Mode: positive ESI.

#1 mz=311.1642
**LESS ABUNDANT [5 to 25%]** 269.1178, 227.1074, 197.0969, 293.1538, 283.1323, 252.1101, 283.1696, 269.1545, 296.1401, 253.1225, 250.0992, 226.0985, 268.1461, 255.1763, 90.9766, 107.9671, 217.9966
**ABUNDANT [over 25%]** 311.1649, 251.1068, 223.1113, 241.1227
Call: C20H23O3+; most likely C20H22O3 as [M+H]+. No structure assigned. (p = 0.79). Elutes at 6.7 min.
Structure candidates for C20H22O3 [M+H]+, most likely first: 3,6-dihydroxy-1,1,10-trimethyl-7-propan-2-ylanthracen-2-one, Cc1c2c(cc3cc(C(C)C)c(O)cc13)C(C)(C)C(=O)C(O)=C2 (12%) | CC(C)C1=CC2=CC=C3C(C)(C)C(=O)C=CC3(C)C2=C(O)C1=O (in silico) (3%) | none of these (85%)
Peak assignments: 311.1649 C20H23O3+ precursor | 293.1538 C20H21O2+ (H2O lost) | 283.1696 C19H23O2+ (CO lost) | 269.1545 C18H21O2+ (C2H2O lost) | 269.1178 C17H17O3+ (C3H6 lost) | 253.1225 C17H17O2+ (C3H6O lost) | 251.1068 C17H15O2+ (C3H8O lost) | 241.1227 C16H17O2+ (C4H6O lost) | 227.1074 C15H15O2+ (C5H8O lost) | 223.1113 C16H15O+ (C4H8O2 lost) | 197.0969 C14H13O+ (C6H10O2 lost)

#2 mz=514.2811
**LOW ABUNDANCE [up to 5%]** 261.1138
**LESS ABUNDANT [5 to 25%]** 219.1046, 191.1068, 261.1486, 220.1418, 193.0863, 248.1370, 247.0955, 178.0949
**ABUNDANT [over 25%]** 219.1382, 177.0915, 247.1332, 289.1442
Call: Tentative composition C29H40NO7+. (p = 0.60). Elutes at 6.8 min.
Structure candidates for C29H36O7 [M+NH4]+, most likely first: CCCc1c(OCCCOc2ccc(C(C)=O)c(O)c2CC2CC2)ccc2c1OC(C(=O)OC)CC2 (4%) | C=CCc1c(OCCCOc2ccc3c(c2CCC)OC(C(=O)OC)CC3)ccc(C(C)=O)c1OC (4%) | CCCc1c(OCCCOc2ccc(C(C)=O)c(OC)c2CC2CC2)ccc2c1OC(C(=O)O)CC2 (3%) | none of these (89%)
Peak assignments: 289.1442 C17H21O4+ | 261.1486 C16H21O3+ | 247.1332 C15H19O3+ | 219.1382 C14H19O2+ | 219.1046 C16H13N+• | 193.0863 C11H13O3+ | 191.1068 C12H15O2+ | 177.0915 C11H13O2+

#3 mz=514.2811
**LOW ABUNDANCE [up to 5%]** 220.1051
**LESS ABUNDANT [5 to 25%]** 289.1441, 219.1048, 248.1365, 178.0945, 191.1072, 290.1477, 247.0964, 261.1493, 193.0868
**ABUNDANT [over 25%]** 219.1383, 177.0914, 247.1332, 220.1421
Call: [M+NH4]+ of C29H36O7; probably C=C(C)C(=O)OCCOCCOc1ccc(C(C)(C)c2ccc(OCCOC(=O)C(=C)C)cc2)cc1 or a near isomer. This scan alone may not settle the call. (p = 0.82). Elutes at 6.8 min.
Structure candidates for C29H36O7 [M+NH4]+, most likely first: C=C(C)C(=O)OCCOCCOc1ccc(C(C)(C)c2ccc(OCCOC(=O)C(=C)C)cc2)cc1 (36%) | none of these (64%)
Peak assignments: 289.1441 C17H21O4+ | 261.1493 C16H21O3+ | 247.1332 C15H19O3+ | 247.0964 C14H15O4+ | 219.1383 C14H19O2+ | 219.1048 C16H13N+• | 193.0868 C11H13O3+ | 191.1072 C12H15O2+ | 177.0914 C11H13O2+

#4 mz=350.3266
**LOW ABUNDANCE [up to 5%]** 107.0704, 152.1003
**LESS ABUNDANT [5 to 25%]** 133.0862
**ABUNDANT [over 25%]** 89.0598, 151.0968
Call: [M+NH4]+ of C19H40O4; a weak lead is 2-[2-(2-tridecoxyethoxy)ethoxy]ethanol, CCCCCCCCCCCCCOCCOCCOCCO or something close to it. Likely class: Organooxygen compounds. (p = 0.50). Elutes at 6.8 min.
Structure candidates for C19H40O4 [M+NH4]+, most likely first: 2-[2-(2-tridecoxyethoxy)ethoxy]ethanol, CCCCCCCCCCCCCOCCOCCOCCO (50%) | 2-[2-(2-tridecan-2-yloxyethoxy)ethoxy]ethanol, CCCCCCCCCCCC(C)OCCOCCOCCO (9%) | none of these (41%)
Peak assignments: 151.0968 C6H15O4+ (C13H29N lost) | 107.0704 C4H11O3+

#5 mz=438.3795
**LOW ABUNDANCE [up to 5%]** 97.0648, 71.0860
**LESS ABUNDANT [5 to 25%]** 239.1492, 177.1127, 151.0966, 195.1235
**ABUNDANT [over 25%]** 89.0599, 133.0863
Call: C23H52NO6+; most likely C23H48O6 as [M+NH4]+. No structure assigned. Likely class: Organooxygen compounds. (p = 0.89). Elutes at 6.8 min.
Structure candidates for C23H48O6 [M+NH4]+, most likely first: 2-[2-[2-[2-(2-tridecoxyethoxy)ethoxy]ethoxy]ethoxy]ethanol, CCCCCCCCCCCCCOCCOCCOCCOCCOCCO (13%) | CCCCCCCCCCCC(C)OCCOCCOCCOCCOCCO (in silico) (8%) | CCCCCCCC(CCCCC)OCCOCCOCCOCCOCCO (3%) | none of these (76%)
Peak assignments: 239.1492 C10H23O6+ (C13H29N lost) | 195.1235 C8H19O5+ | 151.0966 C6H15O4+

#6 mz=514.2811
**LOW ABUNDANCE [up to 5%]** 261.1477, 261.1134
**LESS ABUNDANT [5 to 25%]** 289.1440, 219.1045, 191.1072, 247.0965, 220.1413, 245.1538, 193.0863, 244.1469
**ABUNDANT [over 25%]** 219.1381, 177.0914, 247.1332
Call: Tentative composition C29H40NO7+. (p = 0.60). Elutes at 6.8 min.
Structure candidates for C29H36O7 [M+NH4]+, most likely first: CCCc1c(OCCCOc2ccc(C(C)=O)c(O)c2CC2CC2)ccc2c1OC(C(=O)OC)CC2 (4%) | C=CCc1c(OCCCOc2ccc3c(c2CCC)OC(C(=O)OC)CC3)ccc(C(C)=O)c1OC (4%) | CCCc1c(OCCCOc2ccc(C(C)=O)c(OC)c2CC2CC2)ccc2c1OC(C(=O)O)CC2 (3%) | none of these (89%)
Peak assignments: 289.1440 C17H21O4+ | 247.1332 C15H19O3+ | 247.0965 C14H15O4+ | 245.1538 C16H21O2+ | 219.1381 C14H19O2+ | 219.1045 C16H13N+• | 193.0863 C11H13O3+ | 191.1072 C12H15O2+ | 177.0914 C11H13O2+

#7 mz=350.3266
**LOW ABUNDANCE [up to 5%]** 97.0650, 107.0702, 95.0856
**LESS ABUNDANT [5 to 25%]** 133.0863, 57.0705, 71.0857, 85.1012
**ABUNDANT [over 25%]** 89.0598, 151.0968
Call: [M+NH4]+ of C19H40O4; a weak lead is 2-[2-(2-tridecoxyethoxy)ethoxy]ethanol, CCCCCCCCCCCCCOCCOCCOCCO or something close to it. Likely class: Organooxygen compounds. (p = 0.57). Elutes at 6.9 min.
Structure candidates for C19H40O4 [M+NH4]+, most likely first: 2-[2-(2-tridecoxyethoxy)ethoxy]ethanol, CCCCCCCCCCCCCOCCOCCOCCO (57%) | 2-[2-[2-(11-methyldodecoxy)ethoxy]ethoxy]ethanol, CC(C)CCCCCCCCCCOCCOCCOCCO (7%) | none of these (36%)
Peak assignments: 151.0968 C6H15O4+ (C13H29N lost) | 97.0650 C6H9O+ | 85.1012 C6H13+ | 71.0857 C5H11+ | 57.0705 C4H9+

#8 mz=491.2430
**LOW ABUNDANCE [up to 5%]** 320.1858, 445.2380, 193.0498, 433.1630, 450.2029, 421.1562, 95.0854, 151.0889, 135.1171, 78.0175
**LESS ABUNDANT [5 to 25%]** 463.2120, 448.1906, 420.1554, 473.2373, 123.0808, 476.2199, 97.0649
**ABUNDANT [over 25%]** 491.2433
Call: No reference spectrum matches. No confident formula. Precursor loses C2H4 to 463.2120, CH2O2 to 445.2380. Fragments with one fitting formula: 135.1171 C10H15+, 97.0649 C6H9O+, 95.0854 C7H11+. Elutes at 6.9 min.

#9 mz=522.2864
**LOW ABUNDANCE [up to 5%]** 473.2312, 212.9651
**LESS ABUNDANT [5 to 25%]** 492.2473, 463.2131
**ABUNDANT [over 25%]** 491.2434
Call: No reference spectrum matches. Candidate ion formulas, none certain: C31H40NO6+ (score 0.12, explains 59%). Precursor loses C3H9N to 463.2131. Elutes at 6.9 min.

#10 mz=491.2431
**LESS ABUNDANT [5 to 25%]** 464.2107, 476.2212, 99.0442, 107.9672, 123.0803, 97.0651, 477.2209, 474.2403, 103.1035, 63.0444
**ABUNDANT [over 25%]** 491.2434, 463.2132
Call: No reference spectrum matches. No confident formula. Precursor loses C2H4 to 463.2132. Fragments with one fitting formula: 99.0442 C5H7O2+, 97.0651 C6H9O+, 63.0444 C2H7O2+. Elutes at 7.1 min.

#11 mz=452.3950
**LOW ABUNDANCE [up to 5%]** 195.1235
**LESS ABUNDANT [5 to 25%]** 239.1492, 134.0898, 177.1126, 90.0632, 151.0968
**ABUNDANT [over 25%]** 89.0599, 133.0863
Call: [M+NH4]+ of C24H50O6; probably CCCCCCCCCCCCCCOCCOCCOCCOCCOCCO or a near isomer. Likely class: Organooxygen compounds. (p = 0.74). Elutes at 7.1 min.
Structure candidates for C24H50O6 [M+NH4]+, most likely first: CCCCCCCCCCCCCCOCCOCCOCCOCCOCCO (74%) | none of these (26%)
Peak assignments: 239.1492 C10H23O6+ | 195.1235 C8H19O5+ | 151.0968 C6H15O4+

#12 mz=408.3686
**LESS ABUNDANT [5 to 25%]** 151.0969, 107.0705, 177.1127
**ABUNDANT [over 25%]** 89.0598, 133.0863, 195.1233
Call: [M+NH4]+ of C22H46O5; a weak lead is 2-[2-[2-(2-tetradecoxyethoxy)ethoxy]ethoxy]ethanol, CCCCCCCCCCCCCCOCCOCCOCCOCCO or something close to it. Likely class: Organooxygen compounds. (p = 0.65). Elutes at 7.1 min.
Structure candidates for C22H46O5 [M+NH4]+, most likely first: 2-[2-[2-(2-tetradecoxyethoxy)ethoxy]ethoxy]ethanol, CCCCCCCCCCCCCCOCCOCCOCCOCCO (65%) | none of these (35%)
Peak assignments: 195.1233 C8H19O5+ | 151.0969 C6H15O4+ | 107.0705 C4H11O3+

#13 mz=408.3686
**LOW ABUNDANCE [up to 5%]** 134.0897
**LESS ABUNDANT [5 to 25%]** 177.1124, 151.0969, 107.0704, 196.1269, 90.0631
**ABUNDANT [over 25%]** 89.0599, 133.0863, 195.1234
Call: [M+NH4]+ of C22H46O5; a weak lead is 2-[2-[2-(2-tetradecoxyethoxy)ethoxy]ethoxy]ethanol, CCCCCCCCCCCCCCOCCOCCOCCOCCO or something close to it. Likely class: Organooxygen compounds. (p = 0.65). Elutes at 7.1 min.
Structure candidates for C22H46O5 [M+NH4]+, most likely first: 2-[2-[2-(2-tetradecoxyethoxy)ethoxy]ethoxy]ethanol, CCCCCCCCCCCCCCOCCOCCOCCOCCO (65%) | none of these (35%)
Peak assignments: 195.1234 C8H19O5+ | 151.0969 C6H15O4+ | 107.0704 C4H11O3+

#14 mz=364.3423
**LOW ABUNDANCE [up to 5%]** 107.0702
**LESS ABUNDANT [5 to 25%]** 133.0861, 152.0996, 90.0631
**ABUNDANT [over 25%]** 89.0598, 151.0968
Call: [M+NH4]+ of C20H42O4; a weak lead is 2-[2-(2-tetradecoxyethoxy)ethoxy]ethanol, CCCCCCCCCCCCCCOCCOCCOCCO or something close to it. Likely class: Organooxygen compounds. (p = 0.59). Elutes at 7.1 min.
Structure candidates for C20H42O4 [M+NH4]+, most likely first: 2-[2-(2-tetradecoxyethoxy)ethoxy]ethanol, CCCCCCCCCCCCCCOCCOCCOCCO (59%) | none of these (41%)
Peak assignments: 151.0968 C6H15O4+ | 107.0702 C4H11O3+

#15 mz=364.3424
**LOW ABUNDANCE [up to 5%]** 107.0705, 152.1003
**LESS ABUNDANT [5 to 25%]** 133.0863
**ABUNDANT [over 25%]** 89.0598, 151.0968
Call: [M+NH4]+ of C20H42O4; a weak lead is 2-[2-(2-tetradecoxyethoxy)ethoxy]ethanol, CCCCCCCCCCCCCCOCCOCCOCCO or something close to it. Likely class: Organooxygen compounds. (p = 0.60). Elutes at 7.1 min.
Structure candidates for C20H42O4 [M+NH4]+, most likely first: 2-[2-(2-tetradecoxyethoxy)ethoxy]ethanol, CCCCCCCCCCCCCCOCCOCCOCCO (60%) | none of these (40%)
Peak assignments: 151.0968 C6H15O4+

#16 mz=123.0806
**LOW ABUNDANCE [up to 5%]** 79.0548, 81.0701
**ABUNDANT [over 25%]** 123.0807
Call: C8H11O+; most likely C8H10O as [M+H]+. No structure assigned. This scan alone may not settle the call. (p = 0.83). Elutes at 7.3 min.
Structure candidates for C8H10O [M+H]+, most likely first: 4-methylbicyclo[2.2.1]hept-5-en-2-one, CC12C=CC(C1)C(=O)C2 (8%) | octa-1,3,6-trien-1-one, CC=CCC=CC=C=O (4%) | 2,2-bis(ethenyl)cyclobutan-1-one, C=CC1(C=C)CCC1=O (3%) | none of these (85%)
Peak assignments: 81.0701 C6H9+ (C2H2O lost) | 79.0548 C6H7+ (C2H4O lost)

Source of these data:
Sample origin: Homo sapiens
Acquired on: Q Exactive
Study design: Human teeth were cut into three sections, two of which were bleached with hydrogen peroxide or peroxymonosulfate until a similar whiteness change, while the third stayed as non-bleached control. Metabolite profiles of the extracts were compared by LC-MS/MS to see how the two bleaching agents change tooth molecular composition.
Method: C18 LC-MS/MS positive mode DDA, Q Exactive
Treatment: peroxymonosulfate bleaching
Material: tooth crown (enamel and dentin)
Data set: phase 3 300 human teeth samples
